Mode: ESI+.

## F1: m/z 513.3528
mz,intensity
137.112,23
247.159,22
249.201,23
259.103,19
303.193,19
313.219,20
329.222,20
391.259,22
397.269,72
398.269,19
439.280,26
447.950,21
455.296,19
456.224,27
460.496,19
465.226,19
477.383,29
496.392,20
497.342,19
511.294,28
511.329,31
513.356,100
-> No annotation. Eluted at 6.4 min.

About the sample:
Source: Homo sapiens
Instrument: maXis
This injection: method: reverse phase C18, positive ESI, Maxis Impact II; time: Week 7; clinical group: healthy; material: skin swab, armpit
Project: Lululemon clothes study
Repository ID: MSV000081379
